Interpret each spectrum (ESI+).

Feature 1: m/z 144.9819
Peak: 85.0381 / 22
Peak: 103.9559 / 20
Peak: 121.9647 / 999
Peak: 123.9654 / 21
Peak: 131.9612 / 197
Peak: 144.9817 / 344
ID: Reads as inorganic or metal-containing ion. (p = 0.80). Retention time: 600 s.

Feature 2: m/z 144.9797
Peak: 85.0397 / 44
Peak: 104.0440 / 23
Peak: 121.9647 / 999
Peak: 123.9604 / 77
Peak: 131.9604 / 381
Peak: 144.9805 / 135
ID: Reads as inorganic or metal-containing ion. (p = 0.80). Retention time: 604 s.

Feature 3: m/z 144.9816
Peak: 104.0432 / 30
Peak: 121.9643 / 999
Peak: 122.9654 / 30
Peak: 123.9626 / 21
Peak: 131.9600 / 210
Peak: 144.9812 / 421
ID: Reads as inorganic or metal-containing ion. (p = 0.80). Retention time: 604 s.

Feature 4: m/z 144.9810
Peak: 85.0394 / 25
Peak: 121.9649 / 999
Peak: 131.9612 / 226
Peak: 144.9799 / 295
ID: Reads as inorganic or metal-containing ion. (p = 0.80). Retention time: 608 s.

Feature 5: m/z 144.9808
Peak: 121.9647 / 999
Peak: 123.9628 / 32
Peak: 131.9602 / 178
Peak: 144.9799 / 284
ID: Reads as inorganic or metal-containing ion. (p = 0.80). Retention time: 609 s.

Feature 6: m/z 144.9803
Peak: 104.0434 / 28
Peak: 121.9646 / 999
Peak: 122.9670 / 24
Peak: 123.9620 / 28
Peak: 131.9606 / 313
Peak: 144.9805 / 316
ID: Reads as inorganic or metal-containing ion. (p = 0.80). Retention time: 610 s.

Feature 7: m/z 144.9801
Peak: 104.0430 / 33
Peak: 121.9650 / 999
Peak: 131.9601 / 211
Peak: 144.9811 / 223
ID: Reads as inorganic or metal-containing ion. (p = 0.80). Retention time: 611 s.

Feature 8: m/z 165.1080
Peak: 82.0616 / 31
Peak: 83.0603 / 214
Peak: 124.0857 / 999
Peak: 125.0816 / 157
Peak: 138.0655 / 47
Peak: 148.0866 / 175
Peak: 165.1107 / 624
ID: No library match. Formula: undetermined. Retention time: 612 s.

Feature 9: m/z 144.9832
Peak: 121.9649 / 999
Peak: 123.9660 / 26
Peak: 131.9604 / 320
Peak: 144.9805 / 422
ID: Reads as inorganic or metal-containing ion. (p = 0.80). Retention time: 615 s.

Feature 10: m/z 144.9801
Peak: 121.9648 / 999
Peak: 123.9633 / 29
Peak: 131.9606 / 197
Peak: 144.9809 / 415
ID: Reads as inorganic or metal-containing ion. (p = 0.80). Retention time: 619 s.

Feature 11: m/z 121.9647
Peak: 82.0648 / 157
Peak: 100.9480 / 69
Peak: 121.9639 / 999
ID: Reads as inorganic or metal-containing ion. A better scan would help confirm this. (p = 0.71). Retention time: 622 s.

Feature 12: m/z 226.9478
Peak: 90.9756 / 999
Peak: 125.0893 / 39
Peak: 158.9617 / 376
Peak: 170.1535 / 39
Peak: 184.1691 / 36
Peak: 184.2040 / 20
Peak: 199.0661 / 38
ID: Reads as inorganic or metal-containing ion. A better scan would help confirm this. (p = 0.61). Retention time: 625 s.

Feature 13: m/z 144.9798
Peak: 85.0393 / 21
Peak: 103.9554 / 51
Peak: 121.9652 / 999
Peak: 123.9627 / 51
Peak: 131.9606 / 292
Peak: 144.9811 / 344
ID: Reads as inorganic or metal-containing ion. (p = 0.80). Retention time: 625 s.

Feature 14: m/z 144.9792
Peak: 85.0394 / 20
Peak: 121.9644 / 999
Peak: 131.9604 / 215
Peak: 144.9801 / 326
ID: Reads as inorganic or metal-containing ion. A better scan would help confirm this. (p = 0.59). Retention time: 626 s.

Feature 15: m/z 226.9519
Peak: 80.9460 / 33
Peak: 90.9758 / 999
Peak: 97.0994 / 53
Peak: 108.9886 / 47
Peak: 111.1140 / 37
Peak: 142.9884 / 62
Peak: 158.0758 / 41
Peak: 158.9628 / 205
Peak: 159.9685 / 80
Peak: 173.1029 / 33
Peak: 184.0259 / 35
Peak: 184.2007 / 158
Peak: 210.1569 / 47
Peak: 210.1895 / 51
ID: Likely salt cluster ion: C3H3O6Na4+. (p = 0.97). Retention time: 627 s.

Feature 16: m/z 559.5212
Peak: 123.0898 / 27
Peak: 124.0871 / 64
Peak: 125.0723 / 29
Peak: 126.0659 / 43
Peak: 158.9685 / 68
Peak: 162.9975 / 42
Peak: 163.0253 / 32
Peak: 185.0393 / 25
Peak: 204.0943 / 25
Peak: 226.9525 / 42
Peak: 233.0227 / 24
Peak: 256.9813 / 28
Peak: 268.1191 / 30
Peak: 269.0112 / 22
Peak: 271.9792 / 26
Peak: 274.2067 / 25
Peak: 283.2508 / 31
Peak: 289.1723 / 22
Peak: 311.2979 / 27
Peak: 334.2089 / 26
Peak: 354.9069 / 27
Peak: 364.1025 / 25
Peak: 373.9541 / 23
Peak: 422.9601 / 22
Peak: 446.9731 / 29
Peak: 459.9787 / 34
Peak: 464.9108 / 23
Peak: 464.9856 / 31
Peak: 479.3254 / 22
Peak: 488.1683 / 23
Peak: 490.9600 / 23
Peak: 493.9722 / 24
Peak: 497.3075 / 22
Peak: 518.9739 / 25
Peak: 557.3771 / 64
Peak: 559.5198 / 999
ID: Tentative composition C34H68N2NaO2+. This ion alone may not settle the call. Retention time: 627 s.

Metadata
Species: Homo sapiens
Instrument: maXis
Study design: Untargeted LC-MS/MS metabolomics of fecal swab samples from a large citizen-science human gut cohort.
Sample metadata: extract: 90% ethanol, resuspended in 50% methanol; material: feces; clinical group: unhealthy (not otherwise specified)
Data set: AmericanGut3K dataset
Keywords: Fecal
